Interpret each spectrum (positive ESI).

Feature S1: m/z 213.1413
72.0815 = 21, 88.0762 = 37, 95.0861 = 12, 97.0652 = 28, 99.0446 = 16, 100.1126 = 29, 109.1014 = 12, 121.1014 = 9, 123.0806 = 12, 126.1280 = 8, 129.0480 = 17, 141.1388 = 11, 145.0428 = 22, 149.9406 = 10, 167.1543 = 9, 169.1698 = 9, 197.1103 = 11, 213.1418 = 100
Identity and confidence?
Fragments with one fitting formula: 167.1543 C10H19N2+, 141.1388 C8H17N2+, 126.1280 C8H16N+, 121.1014 C9H13+, 109.1014 C8H13+, 100.1126 C6H14N+, 95.0861 C7H11+, 72.0815 C4H10N+. No formula scored well. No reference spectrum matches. Retention time: 3.2 min.

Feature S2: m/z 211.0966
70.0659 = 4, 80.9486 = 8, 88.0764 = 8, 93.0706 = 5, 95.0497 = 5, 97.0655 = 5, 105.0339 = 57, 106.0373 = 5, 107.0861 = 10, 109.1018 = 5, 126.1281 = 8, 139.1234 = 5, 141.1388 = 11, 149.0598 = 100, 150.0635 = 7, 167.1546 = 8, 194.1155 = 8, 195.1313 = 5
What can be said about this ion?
Ion C11H15O4+, likely [M+H]+ of C11H14O4; structure open. Confidence 0.78. Retention time: 3.2 min.
Peak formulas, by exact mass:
  93.0706: C7H9+ (C4H6O4 lost)
  95.0497: C6H7O+ (C5H8O3 lost)
  97.0655: C6H9O+ (C5H6O3 lost)
  105.0339: C7H5O+ (C4H10O3 lost)
  107.0861: C8H11+ (C3H4O4 lost)
  109.1018: C8H13+ (C3H2O4 lost)
  149.0598: C9H9O2+ (C2H6O2 lost)
Ranked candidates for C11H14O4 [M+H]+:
  2-(2-Hydroxyethoxy)ethyl benzoate, O=C(OCCOCCO)c1ccccc1 0.20
  2-(methoxymethoxy)ethyl benzoate, COCOCCOC(=O)c1ccccc1 0.05
  other 0.75

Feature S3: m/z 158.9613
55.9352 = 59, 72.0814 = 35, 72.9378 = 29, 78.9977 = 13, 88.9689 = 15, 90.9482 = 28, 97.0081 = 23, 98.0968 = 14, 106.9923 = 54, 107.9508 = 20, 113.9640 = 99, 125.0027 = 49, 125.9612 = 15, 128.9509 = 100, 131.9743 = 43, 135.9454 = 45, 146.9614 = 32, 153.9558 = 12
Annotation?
Reads as inorganic or metal-containing ion. Confidence 0.80. Retention time: 3.2 min.

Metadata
Mass spectrometer: Q Exactive
Study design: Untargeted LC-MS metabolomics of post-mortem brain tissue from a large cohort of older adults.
Run type: blank
Study: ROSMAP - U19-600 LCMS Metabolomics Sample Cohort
